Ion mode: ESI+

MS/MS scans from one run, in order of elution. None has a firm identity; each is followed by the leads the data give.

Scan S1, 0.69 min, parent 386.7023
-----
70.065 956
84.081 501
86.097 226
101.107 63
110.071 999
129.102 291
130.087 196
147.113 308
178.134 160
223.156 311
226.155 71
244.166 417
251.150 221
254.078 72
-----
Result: Fragments with one fitting formula: 147.113 C6H15N2O2+, 130.087 C6H12NO2+, 129.102 C6H13N2O+, 110.071 C5H8N3+, 101.107 C5H13N2+, 86.097 C5H12N+, 84.081 C5H10N+, 70.065 C4H8N+. Possible markers: 110.071 (histidine immonium), 86.097 (leucine or isoleucine immonium), 84.081 (lysine or pipecolate immonium).

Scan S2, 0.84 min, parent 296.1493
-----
60.081 55 <C3H10N+>
72.081 52 <C4H10N+>
85.029 999 <C4H5O2+>
86.096 53 <C5H12N+>
107.049 57 <C7H7O+ loss of C8H15NO4>
120.081 63 <C8H10N+ loss of C7H12O5>
164.093 445
175.832 47
216.892 48
232.928 282
237.075 55
250.939 211
296.151 532 <C15H22NO5+ (precursor)>
-----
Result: Tentative composition C15H22NO5+. Estimated probability 0.56.

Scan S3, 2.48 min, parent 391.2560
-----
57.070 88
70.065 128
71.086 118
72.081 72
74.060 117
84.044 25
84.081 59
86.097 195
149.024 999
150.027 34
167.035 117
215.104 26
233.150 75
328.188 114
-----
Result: Fragments with one fitting formula: 86.097 C5H12N+, 84.081 C5H10N+, 74.060 C3H8NO+, 72.081 C4H10N+, 71.086 C5H11+, 70.065 C4H8N+, 57.070 C4H9+. Possible markers: 86.097 (leucine or isoleucine immonium).

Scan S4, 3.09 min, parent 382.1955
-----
86.097 136 <C5H12N+>
120.081 68 <C8H10N+>
251.160 76 <C10H23N2O5+ loss of C6H6NNaO>
382.195 999 <C16H29N3NaO6+ (precursor)>
-----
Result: Ion C16H29N3NaO6+, likely [M+Na]+ of C16H29N3O6; structure open. Another ion of the same compound would help confirm this. Estimated probability 0.86.

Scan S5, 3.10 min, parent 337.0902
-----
52.054 36
69.077 44
70.066 54 <C4H8N+>
89.060 355
89.065 57
133.087 65
211.085 61 <C11H12N2NaO+ loss of C4H2N2O3>
337.090 999 <C15H14N4NaO4+ (precursor)>
-----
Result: Ion C15H14N4NaO4+, likely [M+Na]+ of C15H14N4O4; structure open. Another ion of the same compound would help confirm this. Estimated probability 0.86.

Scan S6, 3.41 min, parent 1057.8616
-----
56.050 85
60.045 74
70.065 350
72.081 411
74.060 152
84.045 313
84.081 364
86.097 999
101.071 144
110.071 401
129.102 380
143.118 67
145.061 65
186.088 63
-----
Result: Fragments with one fitting formula: 145.061 C5H9N2O3+, 143.118 C7H15N2O+, 129.102 C6H13N2O+, 110.071 C5H8N3+, 101.071 C4H9N2O+, 86.097 C5H12N+, 84.081 C5H10N+, 84.045 C4H6NO+, 74.060 C3H8NO+, 72.081 C4H10N+, 70.065 C4H8N+, 60.045 C2H6NO+, 56.050 C3H6N+. Possible markers: 110.071 (histidine immonium), 86.097 (leucine or isoleucine immonium), 84.081 (lysine or pipecolate immonium).

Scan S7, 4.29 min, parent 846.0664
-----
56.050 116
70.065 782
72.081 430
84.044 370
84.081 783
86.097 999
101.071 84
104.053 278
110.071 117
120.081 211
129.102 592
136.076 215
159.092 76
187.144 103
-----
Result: Fragments with one fitting formula: 159.092 C10H11N2+, 136.076 C8H10NO+, 129.102 C6H13N2O+, 120.081 C8H10N+, 110.071 C5H8N3+, 101.071 C4H9N2O+, 86.097 C5H12N+, 84.081 C5H10N+, 84.044 C4H6NO+, 72.081 C4H10N+, 70.065 C4H8N+, 56.050 C3H6N+. Possible markers: 136.076 (tyrosine immonium), 120.081 (phenylalanine immonium), 86.097 (leucine or isoleucine immonium).

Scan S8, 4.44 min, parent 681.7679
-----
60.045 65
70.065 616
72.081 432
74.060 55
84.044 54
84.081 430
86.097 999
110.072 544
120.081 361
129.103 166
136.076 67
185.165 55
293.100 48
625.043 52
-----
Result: Fragments with one fitting formula: 136.076 C8H10NO+, 129.103 C6H13N2O+, 120.081 C8H10N+, 110.072 C5H8N3+, 86.097 C5H12N+, 84.081 C5H10N+, 84.044 C4H6NO+, 74.060 C3H8NO+, 72.081 C4H10N+, 70.065 C4H8N+, 60.045 C2H6NO+. Possible markers: 120.081 (phenylalanine immonium), 110.072 (histidine immonium), 86.097 (leucine or isoleucine immonium).
